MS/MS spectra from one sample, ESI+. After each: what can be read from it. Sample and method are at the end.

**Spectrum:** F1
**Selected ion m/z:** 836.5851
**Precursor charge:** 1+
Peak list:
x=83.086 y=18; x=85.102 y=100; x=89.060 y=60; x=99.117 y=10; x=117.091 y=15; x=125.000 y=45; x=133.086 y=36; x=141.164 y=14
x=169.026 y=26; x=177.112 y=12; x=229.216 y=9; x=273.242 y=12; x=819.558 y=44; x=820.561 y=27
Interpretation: Mass differences fit NH3 to 819.558. By mass alone: 141.164 C10H21+, 117.091 C6H13O2+, 99.117 C7H15+, 89.060 C4H9O2+, 85.102 C6H13+, 83.086 C6H11+. Possible markers: 89.060 (polyethylene glycol unit). Formula: undetermined. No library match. Retention time: 7.3 min.

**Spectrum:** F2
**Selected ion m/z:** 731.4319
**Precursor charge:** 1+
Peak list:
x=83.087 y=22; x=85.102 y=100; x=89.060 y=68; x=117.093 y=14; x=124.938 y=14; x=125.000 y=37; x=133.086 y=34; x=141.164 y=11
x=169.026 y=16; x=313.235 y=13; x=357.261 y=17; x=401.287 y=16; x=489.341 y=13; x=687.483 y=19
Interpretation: By mass alone: 141.164 C10H21+, 89.060 C4H9O2+, 85.102 C6H13+. Possible markers: 89.060 (polyethylene glycol unit). Formula: undetermined. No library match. Retention time: 7.4 min.

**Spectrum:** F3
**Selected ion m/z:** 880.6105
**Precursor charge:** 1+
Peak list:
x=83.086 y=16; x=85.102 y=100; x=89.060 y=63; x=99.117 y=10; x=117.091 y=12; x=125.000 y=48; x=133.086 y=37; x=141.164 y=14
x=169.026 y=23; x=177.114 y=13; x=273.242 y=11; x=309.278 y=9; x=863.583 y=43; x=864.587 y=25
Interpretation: Mass differences fit NH3 to 863.583. By mass alone: 141.164 C10H21+, 117.091 C6H13O2+, 99.117 C7H15+, 89.060 C4H9O2+, 85.102 C6H13+, 83.086 C6H11+. Possible markers: 89.060 (polyethylene glycol unit). Formula: undetermined. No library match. Retention time: 7.5 min.

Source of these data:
Listed for the study as a whole: Homo sapiens, environmental samples
Acquired on: Orbitrap (Q-Exactive)
Preparation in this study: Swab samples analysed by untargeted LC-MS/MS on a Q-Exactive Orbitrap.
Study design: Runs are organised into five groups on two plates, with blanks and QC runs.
Material: swab
MassIVE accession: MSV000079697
